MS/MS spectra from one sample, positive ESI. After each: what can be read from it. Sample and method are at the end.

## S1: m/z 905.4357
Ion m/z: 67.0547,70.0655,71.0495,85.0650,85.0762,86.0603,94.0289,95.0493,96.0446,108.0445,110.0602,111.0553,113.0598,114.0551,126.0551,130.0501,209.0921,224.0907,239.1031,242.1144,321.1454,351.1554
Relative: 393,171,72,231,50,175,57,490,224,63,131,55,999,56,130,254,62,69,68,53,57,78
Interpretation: Low-mass fragments fit 130.0501 C5H8NO3+, 114.0551 C5H8NO2+, 86.0603 C4H8NO+, 85.0762 C4H9N2+, 70.0655 C4H8N+, 67.0547 C5H7+. No formula scored well. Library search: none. Retention 152 s.

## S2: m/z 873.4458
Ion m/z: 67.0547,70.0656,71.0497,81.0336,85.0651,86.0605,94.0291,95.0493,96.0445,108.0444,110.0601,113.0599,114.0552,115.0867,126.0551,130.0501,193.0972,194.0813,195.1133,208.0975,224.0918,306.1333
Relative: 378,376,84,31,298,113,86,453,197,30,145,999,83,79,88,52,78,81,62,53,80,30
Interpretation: Ion formula probably C39H65N6O16+. Confidence 0.78. Retention 154 s.
Assigned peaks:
- 67.0547 = C5H7+
- 70.0656 = C4H8N+
- 71.0497 = C4H7O+
- 85.0651 = C5H9O+
- 86.0605 = C4H8NO+
- 94.0291 = C5H4NO+
- 95.0493 = C6H7O+
- 96.0445 = C5H6NO+
- 110.0601 = C6H8NO+
- 113.0599 = C6H9O2+
- 114.0552 = C5H8NO2+
- 115.0867 = C5H11N2O+
- 126.0551 = C6H8NO2+
- 130.0501 = C5H8NO3+
- 193.0972 = C10H13N2O2+
- 194.0813 = C10H12NO3+
- 195.1133 = C10H15N2O2+
- 208.0975 = C11H14NO3+

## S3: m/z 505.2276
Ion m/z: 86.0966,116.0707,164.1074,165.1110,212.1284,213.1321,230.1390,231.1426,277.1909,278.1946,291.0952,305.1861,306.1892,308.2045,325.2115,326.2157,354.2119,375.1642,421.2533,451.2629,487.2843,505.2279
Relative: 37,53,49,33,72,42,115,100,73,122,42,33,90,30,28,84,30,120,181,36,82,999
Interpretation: Low-mass fragments fit 116.0707 C5H10NO2+, 86.0966 C5H12N+. No formula scored well. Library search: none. Retention 154 s.

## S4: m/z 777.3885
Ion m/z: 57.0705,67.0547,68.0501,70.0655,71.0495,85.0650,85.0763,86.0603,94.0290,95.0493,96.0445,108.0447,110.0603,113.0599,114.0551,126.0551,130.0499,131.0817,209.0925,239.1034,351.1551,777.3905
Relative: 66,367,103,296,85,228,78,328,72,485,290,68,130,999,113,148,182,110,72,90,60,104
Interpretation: Ion formula probably C33H57N6O15+. Another ion of the same compound would help confirm this. Confidence 0.84. Retention 157 s.
Assigned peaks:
- 57.0705 = C4H9+
- 67.0547 = C5H7+
- 68.0501 = C4H6N+
- 70.0655 = C4H8N+
- 71.0495 = C4H7O+
- 85.0650 = C5H9O+
- 85.0763 = C4H9N2+
- 86.0603 = C4H8NO+
- 94.0290 = C5H4NO+
- 95.0493 = C6H7O+
- 96.0445 = C5H6NO+
- 108.0447 = C6H6NO+
- 110.0603 = C6H8NO+
- 113.0599 = C6H9O2+
- 114.0551 = C5H8NO2+
- 126.0551 = C6H8NO2+
- 130.0499 = C5H8NO3+
- 131.0817 = C5H11N2O2+
- 209.0925 = C10H13N2O3+
- 777.3905 = C33H57N6O15+ (precursor)

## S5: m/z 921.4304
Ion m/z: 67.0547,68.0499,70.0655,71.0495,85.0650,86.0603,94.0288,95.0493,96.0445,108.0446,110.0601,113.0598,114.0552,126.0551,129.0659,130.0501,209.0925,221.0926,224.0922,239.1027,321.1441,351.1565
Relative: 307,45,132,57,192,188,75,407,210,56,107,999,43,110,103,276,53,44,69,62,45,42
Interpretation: Low-mass fragments fit 130.0501 C5H8NO3+, 86.0603 C4H8NO+, 70.0655 C4H8N+, 67.0547 C5H7+. No formula scored well. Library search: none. Retention 159 s.

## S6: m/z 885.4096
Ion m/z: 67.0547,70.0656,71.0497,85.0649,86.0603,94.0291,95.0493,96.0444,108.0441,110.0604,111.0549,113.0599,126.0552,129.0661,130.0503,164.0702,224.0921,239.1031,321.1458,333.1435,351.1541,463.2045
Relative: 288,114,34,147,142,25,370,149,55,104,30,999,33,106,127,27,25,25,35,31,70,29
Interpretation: Low-mass fragments fit 130.0503 C5H8NO3+, 86.0603 C4H8NO+, 70.0656 C4H8N+, 67.0547 C5H7+. No formula scored well. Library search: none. Retention 161 s.

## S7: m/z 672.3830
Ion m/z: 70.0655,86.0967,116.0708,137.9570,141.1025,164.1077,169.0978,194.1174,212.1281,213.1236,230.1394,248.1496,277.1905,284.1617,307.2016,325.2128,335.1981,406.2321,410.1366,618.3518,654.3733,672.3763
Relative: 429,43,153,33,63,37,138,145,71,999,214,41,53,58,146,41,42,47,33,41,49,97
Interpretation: Low-mass fragments fit 116.0708 C5H10NO2+, 70.0655 C4H8N+. No formula scored well. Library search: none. Retention 165 s.

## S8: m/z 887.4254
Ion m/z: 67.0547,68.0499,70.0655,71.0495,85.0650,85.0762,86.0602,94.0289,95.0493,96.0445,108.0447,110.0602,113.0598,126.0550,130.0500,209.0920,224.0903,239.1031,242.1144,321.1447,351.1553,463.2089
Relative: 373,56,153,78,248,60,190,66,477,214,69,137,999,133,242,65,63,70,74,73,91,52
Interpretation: Low-mass fragments fit 86.0602 C4H8NO+, 85.0762 C4H9N2+, 70.0655 C4H8N+, 68.0499 C4H6N+, 67.0547 C5H7+. No formula scored well. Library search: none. Retention 166 s.

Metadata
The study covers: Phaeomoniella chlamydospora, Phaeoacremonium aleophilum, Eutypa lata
Instrument: Q Exactive
Material: fungal culture extract
Dataset: Fungal Siderophores
